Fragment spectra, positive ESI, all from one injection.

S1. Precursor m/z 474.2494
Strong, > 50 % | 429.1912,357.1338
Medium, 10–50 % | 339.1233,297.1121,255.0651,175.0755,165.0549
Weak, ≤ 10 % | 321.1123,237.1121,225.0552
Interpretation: Neutral losses: C2H7N to 429.1912. No confident formula. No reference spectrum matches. RT 4.5 min.

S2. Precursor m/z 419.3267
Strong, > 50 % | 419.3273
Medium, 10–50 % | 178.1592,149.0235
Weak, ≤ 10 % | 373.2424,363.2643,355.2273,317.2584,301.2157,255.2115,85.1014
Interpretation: Ion formula probably C25H43N2O3+. RT 4.9 min.
Fragment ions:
m/z 419.3273 precursor
m/z 363.2643 C21H35N2O3+ (loss of C4H8)
m/z 317.2584 C20H33N2O+ (loss of C5H10O2)
m/z 301.2157 C20H29O2+ (loss of C5H14N2O)
m/z 255.2115 C19H27+ (loss of C6H16N2O3)
m/z 178.1592 C12H20N+
m/z 149.0235 C8H5O3+
m/z 85.1014 C6H13+

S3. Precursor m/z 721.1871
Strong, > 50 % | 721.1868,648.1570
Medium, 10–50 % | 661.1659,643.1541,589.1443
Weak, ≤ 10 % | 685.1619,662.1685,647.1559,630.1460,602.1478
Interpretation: Neutral losses: C2H4O2 to 661.1659, C5H8O4 to 589.1443. No confident formula. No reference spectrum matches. RT 4.5 min.

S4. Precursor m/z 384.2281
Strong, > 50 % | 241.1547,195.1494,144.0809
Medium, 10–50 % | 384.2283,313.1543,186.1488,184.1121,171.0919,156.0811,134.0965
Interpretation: C22H30N3O3+; most likely C22H29N3O3 as [M+H]+. No structure assigned. Class: Carboxylic acids and derivatives. RT 4.6 min.
Fragment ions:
m/z 384.2283 precursor
m/z 313.1543 C18H21N2O3+ (loss of C4H9N)
m/z 241.1547 C12H21N2O3+ (loss of C10H9N)
m/z 195.1494 C11H19N2O+ (loss of C11H11NO2)
m/z 186.1488 C10H20NO2+ (loss of C12H10N2O)
m/z 184.1121 C13H14N+
m/z 171.0919 C11H11N2+
m/z 156.0811 C11H10N+
m/z 144.0809 C10H10N+
m/z 134.0965 C9H12N+

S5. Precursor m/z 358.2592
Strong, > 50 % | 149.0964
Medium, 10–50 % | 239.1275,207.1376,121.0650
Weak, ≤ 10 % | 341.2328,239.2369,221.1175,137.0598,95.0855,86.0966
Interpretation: Ion formula probably C19H36NO5+. Another ion of the same compound would help confirm this. RT 4.9 min.
Fragment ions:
m/z 341.2328 C19H33O5+ (loss of NH3)
m/z 239.2369 C16H31O+ (loss of C3H5NO4)
m/z 149.0964 C10H13O+
m/z 137.0598 C8H9O2+
m/z 121.0650 C8H9O+
m/z 95.0855 C7H11+

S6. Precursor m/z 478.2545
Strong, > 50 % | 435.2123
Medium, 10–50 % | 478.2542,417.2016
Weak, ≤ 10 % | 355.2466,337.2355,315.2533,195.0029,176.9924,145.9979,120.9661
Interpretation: Tentatively the lipid LPE 15:0;O (C20H42NO8P, [M+Na]+). RT 4.7 min.
Fragment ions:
m/z 478.2542 precursor
m/z 435.2123 C18H37NaO8P+ (loss of C2H5N)
m/z 417.2016 C18H35NaO7P+ (loss of C2H7NO)
m/z 355.2466 C18H36NaO5+ (loss of C2H6NO3P)

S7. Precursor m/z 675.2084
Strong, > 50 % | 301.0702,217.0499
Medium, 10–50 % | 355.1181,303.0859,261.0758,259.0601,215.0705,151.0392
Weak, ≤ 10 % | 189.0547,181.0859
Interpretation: Ranked ion formulas (unconfirmed): C36H35O13+ (100% of fragment height). The first would be C36H34O13 as [M+H]+. If C36H35O13+: peaks explained: 355.1181 C20H19O6+, 303.0859 C16H15O6+, 301.0702 C16H13O6+, 261.0758 C14H13O5+, 259.0601 C14H11O5+, 217.0499 C12H9O4+, 215.0705 C13H11O3+, 189.0547 C11H9O3+, 181.0859 C10H13O3+, 151.0392 C8H7O3+. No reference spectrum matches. RT 4.6 min.

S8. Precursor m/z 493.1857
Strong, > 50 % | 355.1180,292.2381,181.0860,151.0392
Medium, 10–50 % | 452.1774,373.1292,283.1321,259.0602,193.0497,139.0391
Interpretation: Ion formula probably C28H29O8+. RT 4.5 min.
Fragment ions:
m/z 373.1292 C20H21O7+ (loss of C8H8O)
m/z 355.1180 C20H19O6+ (loss of C8H10O2)
m/z 283.1321 C18H19O3+
m/z 259.0602 C14H11O5+
m/z 193.0497 C10H9O4+
m/z 181.0860 C10H13O3+
m/z 151.0392 C8H7O3+
m/z 139.0391 C7H7O3+

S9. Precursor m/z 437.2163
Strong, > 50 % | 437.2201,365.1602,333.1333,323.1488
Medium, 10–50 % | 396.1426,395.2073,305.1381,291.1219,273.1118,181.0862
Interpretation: Neutral losses: C2H2O to 395.2073. Ranked ion formulas (unconfirmed): C23H33O8+ (88% of fragment height). The first would be C23H32O8 as [M+H]+. If C23H33O8+: main product ions: 395.2073 C21H31O7+, 365.1602 C19H25O7+, 333.1333 C18H21O6+, 323.1488 C17H23O6+, 305.1381 C17H21O5+, 291.1219 C16H19O5+, 273.1118 C16H17O4+, 181.0862 C10H13O3+. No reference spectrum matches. RT 4.4 min.

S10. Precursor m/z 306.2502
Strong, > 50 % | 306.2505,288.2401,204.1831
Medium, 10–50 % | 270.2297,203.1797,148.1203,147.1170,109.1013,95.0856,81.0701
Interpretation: Neutral losses: H2O to 288.2401, 2 H2O to 270.2297. Low-mass fragments fit 109.1013 C8H13+, 95.0856 C7H11+, 81.0701 C6H9+. No confident formula. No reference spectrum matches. RT 4.9 min.

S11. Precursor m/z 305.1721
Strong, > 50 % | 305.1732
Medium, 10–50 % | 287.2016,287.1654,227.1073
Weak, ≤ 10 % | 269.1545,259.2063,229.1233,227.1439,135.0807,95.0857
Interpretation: C16H26NaO4+; most likely C16H26O4 as [M+Na]+. No structure assigned. RT 4.6 min.

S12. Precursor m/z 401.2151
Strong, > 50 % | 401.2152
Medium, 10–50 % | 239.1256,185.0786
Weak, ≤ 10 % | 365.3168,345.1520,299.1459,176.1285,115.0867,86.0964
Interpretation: Ion formula probably C18H34NaO8+. Another ion of the same compound would help confirm this. RT 5.0 min.
Fragment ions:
m/z 401.2152 precursor
m/z 345.1520 C14H26NaO8+ (loss of C4H8)
m/z 299.1459 C13H24NaO6+ (loss of C5H10O2)
m/z 239.1256 C11H20NaO4+ (loss of C7H14O4)
m/z 185.0786 C7H14NaO4+

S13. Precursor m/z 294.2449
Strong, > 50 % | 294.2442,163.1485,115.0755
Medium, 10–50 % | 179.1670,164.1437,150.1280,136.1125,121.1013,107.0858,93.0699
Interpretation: C18H32NO2+; most likely C18H31NO2 as [M+H]+. No structure assigned. Class: Carboxylic acids and derivatives. RT 4.7 min.
Fragment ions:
m/z 294.2442 precursor
m/z 164.1437 C11H18N+ (loss of C7H14O2)
m/z 163.1485 C12H19+ (loss of C6H13NO2)
m/z 150.1280 C10H16N+ (loss of C8H16O2)
m/z 136.1125 C9H14N+ (loss of C9H18O2)
m/z 121.1013 C9H13+ (loss of C9H19NO2)
m/z 115.0755 C6H11O2+ (loss of C12H21N)
m/z 107.0858 C8H11+ (loss of C10H21NO2)
m/z 93.0699 C7H9+

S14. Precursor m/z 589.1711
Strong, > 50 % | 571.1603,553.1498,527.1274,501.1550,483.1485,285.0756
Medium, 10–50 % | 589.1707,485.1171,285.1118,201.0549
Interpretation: C32H29O11+; most likely C32H28O11 as [M+H]+. No structure assigned. RT 4.6 min.
Fragment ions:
m/z 589.1707 precursor
m/z 571.1603 C32H27O10+ (loss of H2O)
m/z 553.1498 C32H25O9+ (loss of 2 H2O)
m/z 501.1550 C29H25O8+ (loss of C3H4O3)
m/z 285.1118 C17H17O4+
m/z 285.0756 C16H13O5+
m/z 201.0549 C12H9O3+

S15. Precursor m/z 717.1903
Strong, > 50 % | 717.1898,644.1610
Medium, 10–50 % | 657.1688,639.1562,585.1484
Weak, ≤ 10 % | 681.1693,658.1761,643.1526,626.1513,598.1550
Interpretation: Neutral losses: 2 H2O to 681.1693, C2H4O2 to 657.1688, C5H8O4 to 585.1484. Ranked ion formulas (unconfirmed): C30H37O20+ (90% of fragment height). The first would be C30H36O20 as [M+H]+. If C30H37O20+: assigned ions: 681.1693 C30H33O18+, 657.1688 C28H33O18+, 643.1526 C27H31O18+, 639.1562 C28H31O17+, 585.1484 C25H29O16+. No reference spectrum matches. RT 4.5 min.

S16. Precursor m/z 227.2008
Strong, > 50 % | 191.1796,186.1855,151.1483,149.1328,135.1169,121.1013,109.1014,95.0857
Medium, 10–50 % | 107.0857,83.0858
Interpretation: C14H27O2+; most likely C14H26O2 as [M+H]+. No structure assigned. RT 4.9 min.
Fragment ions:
m/z 191.1796 C14H23+ (loss of 2 H2O)
m/z 151.1483 C11H19+ (loss of C3H8O2)
m/z 149.1328 C11H17+ (loss of C3H10O2)
m/z 121.1013 C9H13+ (loss of C5H14O2)
m/z 109.1014 C8H13+ (loss of C6H14O2)
m/z 107.0857 C8H11+ (loss of C6H16O2)
m/z 95.0857 C7H11+ (loss of C7H16O2)
m/z 83.0858 C6H11+ (loss of C8H16O2)

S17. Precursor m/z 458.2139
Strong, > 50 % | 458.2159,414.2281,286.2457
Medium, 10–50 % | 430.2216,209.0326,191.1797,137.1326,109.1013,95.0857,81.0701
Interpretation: Low-mass fragments fit 137.1326 C10H17+, 109.1013 C8H13+, 95.0857 C7H11+, 81.0701 C6H9+. No confident formula. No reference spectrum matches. RT 4.9 min.

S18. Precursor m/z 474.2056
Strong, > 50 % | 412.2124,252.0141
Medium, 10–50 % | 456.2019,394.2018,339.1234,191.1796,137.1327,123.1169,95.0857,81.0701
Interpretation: Low-mass fragments fit 137.1327 C10H17+, 123.1169 C9H15+, 95.0857 C7H11+, 81.0701 C6H9+. No confident formula. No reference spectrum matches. RT 4.6 min.

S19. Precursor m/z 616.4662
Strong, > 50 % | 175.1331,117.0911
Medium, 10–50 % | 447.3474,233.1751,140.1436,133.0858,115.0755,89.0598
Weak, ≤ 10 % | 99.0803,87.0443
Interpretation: [M+NH4]+ of C30H62O11; probably PPG (10), CC(O)COC(C)COC(C)COC(C)COC(C)COC(C)COC(C)COC(C)COC(C)COC(C)CO or a near isomer. Class: Organooxygen compounds. RT 4.5 min.
Possible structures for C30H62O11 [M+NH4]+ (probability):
PPG (10), CC(O)COC(C)COC(C)COC(C)COC(C)COC(C)COC(C)COC(C)COC(C)COC(C)CO: 47%
CC(O)COC(C)COC(C)COC(C)COC(C)COCC(C)OCC(C)OCC(C)OCC(C)OCC(C)O: 5%
something else: 48%
Fragment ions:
m/z 233.1751 C12H25O4+
m/z 175.1331 C9H19O3+
m/z 133.0858 C6H13O3+
m/z 117.0911 C6H13O2+
m/z 115.0755 C6H11O2+
m/z 99.0803 C6H11O+
m/z 89.0598 C4H9O2+
m/z 87.0443 C4H7O2+

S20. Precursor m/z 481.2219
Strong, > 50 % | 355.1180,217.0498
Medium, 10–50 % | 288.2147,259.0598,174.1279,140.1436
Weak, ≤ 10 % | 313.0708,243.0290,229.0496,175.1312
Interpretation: Low-mass fragments fit 174.1279 C12H16N+, 140.1436 C9H18N+. No confident formula. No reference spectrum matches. RT 4.6 min.

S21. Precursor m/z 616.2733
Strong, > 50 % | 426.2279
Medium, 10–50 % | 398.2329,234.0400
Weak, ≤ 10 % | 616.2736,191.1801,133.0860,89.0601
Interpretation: Ranked ion formulas (unconfirmed): C30H43NNaO11+ (100% of fragment height); C32H42NO11+ (100% of fragment height). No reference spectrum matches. RT 4.8 min.

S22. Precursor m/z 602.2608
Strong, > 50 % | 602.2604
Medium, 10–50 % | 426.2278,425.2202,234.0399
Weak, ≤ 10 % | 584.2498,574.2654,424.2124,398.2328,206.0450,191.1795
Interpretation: C31H40NO11+; most likely C31H39NO11 as [M+H]+. No structure assigned. RT 4.8 min.
Fragment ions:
m/z 602.2604 precursor
m/z 584.2498 C31H38NO10+ (loss of H2O)
m/z 574.2654 C30H40NO10+ (loss of CO)
m/z 426.2278 C25H32NO5+ (loss of C6H8O6)
m/z 425.2202 C25H31NO5+•
m/z 424.2124 C25H30NO5+ (loss of C6H10O6)
m/z 398.2328 C24H32NO4+
m/z 234.0399 C11H8NO5+
m/z 206.0450 C10H8NO4+
m/z 191.1795 C14H23+

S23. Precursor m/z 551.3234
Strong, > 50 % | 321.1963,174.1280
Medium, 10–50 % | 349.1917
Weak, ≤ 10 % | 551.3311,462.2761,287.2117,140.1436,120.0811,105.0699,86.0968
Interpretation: C31H43N4O5+; most likely C31H42N4O5 as [M+H]+. No structure assigned. RT 4.7 min.
Fragment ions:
m/z 462.2761 C28H36N3O3+ (loss of C3H7NO2)
m/z 349.1917 C22H25N2O2+
m/z 321.1963 C21H25N2O+
m/z 174.1280 C12H16N+

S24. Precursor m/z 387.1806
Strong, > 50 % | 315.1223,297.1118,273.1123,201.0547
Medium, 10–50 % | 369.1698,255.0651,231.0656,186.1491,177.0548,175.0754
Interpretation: C22H27O6+; most likely C22H26O6 as [M+H]+. No structure assigned. RT 4.5 min.
Fragment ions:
m/z 369.1698 C22H25O5+ (loss of H2O)
m/z 315.1223 C18H19O5+ (loss of C4H8O)
m/z 297.1118 C18H17O4+ (loss of C4H10O2)
m/z 273.1123 C16H17O4+ (loss of C6H10O2)
m/z 255.0651 C15H11O4+ (loss of C7H16O2)
m/z 231.0656 C13H11O4+ (loss of C9H16O2)
m/z 201.0547 C12H9O3+ (loss of C10H18O3)
m/z 177.0548 C10H9O3+
m/z 175.0754 C11H11O2+

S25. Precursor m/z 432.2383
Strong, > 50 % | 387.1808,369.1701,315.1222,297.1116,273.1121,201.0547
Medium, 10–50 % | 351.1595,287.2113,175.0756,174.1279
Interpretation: Ion formula probably C24H34NO6+. RT 4.5 min.
Fragment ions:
m/z 387.1808 C22H27O6+ (loss of C2H7N)
m/z 369.1701 C22H25O5+ (loss of C2H9NO)
m/z 351.1595 C22H23O4+ (loss of C2H11NO2)
m/z 315.1222 C18H19O5+ (loss of C6H15NO)
m/z 273.1121 C16H17O4+ (loss of C8H17NO2)
m/z 201.0547 C12H9O3+
m/z 175.0756 C11H11O2+
m/z 174.1279 C12H16N+

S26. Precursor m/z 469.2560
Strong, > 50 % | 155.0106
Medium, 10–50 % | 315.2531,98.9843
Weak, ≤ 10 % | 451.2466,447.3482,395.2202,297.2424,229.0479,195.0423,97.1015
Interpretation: Likely the lipid LPG 15:1 (C21H41O9P, [M+H]+). RT 4.7 min.
Fragment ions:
m/z 451.2466 C21H40O8P+ (loss of H2O)
m/z 315.2531 C18H35O4+ (loss of C3H7O5P)
m/z 229.0479 C6H14O7P+
m/z 155.0106 C3H8O5P+
m/z 98.9843 H4O4P+

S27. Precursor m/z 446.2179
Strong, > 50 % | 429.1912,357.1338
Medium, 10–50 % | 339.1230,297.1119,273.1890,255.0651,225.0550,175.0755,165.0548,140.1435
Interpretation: Ion formula probably C24H32NO7+. RT 4.5 min.
Fragment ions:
m/z 429.1912 C24H29O7+ (loss of NH3)
m/z 357.1338 C20H21O6+ (loss of C4H11NO)
m/z 297.1119 C18H17O4+ (loss of C6H15NO3)
m/z 255.0651 C15H11O4+ (loss of C9H21NO3)
m/z 225.0550 C14H9O3+
m/z 175.0755 C11H11O2+
m/z 165.0548 C9H9O3+

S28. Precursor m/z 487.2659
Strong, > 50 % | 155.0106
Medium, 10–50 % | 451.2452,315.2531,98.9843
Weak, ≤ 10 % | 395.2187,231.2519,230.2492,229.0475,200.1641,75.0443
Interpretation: Ion formula probably C21H44O10P+. Another ion of the same compound would help confirm this. RT 4.7 min.
Fragment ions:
m/z 451.2452 C21H40O8P+ (loss of 2 H2O)
m/z 315.2531 C18H35O4+ (loss of C3H9O6P)
m/z 229.0475 C6H14O7P+
m/z 155.0106 C3H8O5P+
m/z 98.9843 H4O4P+
m/z 75.0443 C3H7O2+

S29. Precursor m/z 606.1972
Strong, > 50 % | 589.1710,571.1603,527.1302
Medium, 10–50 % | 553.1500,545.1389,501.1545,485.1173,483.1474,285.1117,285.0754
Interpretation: C32H32NO11+; most likely C32H28O11 as [M+NH4]+. No structure assigned. RT 4.6 min.
Fragment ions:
m/z 589.1710 C32H29O11+ (loss of NH3)
m/z 571.1603 C32H27O10+ (loss of H2O + NH3)
m/z 553.1500 C32H25O9+ (loss of 2 H2O + NH3)
m/z 501.1545 C29H25O8+ (loss of C3H7NO3)
m/z 285.1117 C17H17O4+
m/z 285.0754 C16H13O5+

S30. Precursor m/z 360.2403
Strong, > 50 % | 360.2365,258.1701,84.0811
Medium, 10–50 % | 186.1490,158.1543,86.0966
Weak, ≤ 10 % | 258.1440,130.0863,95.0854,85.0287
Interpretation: Low-mass fragments fit 158.1543 C9H20NO+, 86.0966 C5H12N+, 84.0811 C5H10N+. Commonly read as 86.0966 (leucine or isoleucine immonium), 84.0811 (lysine or pipecolate immonium), though other structures fit. No confident formula. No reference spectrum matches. RT 4.7 min.

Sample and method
Species: Amycolatopsis
Acquired on: Q-Exactive
Study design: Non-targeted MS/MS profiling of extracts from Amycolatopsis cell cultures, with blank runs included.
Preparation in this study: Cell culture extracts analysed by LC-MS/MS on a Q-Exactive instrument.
Material: cell culture extract
Method: Q-Exactive LC-MS/MS
Title: Amycolatopsis Extracts
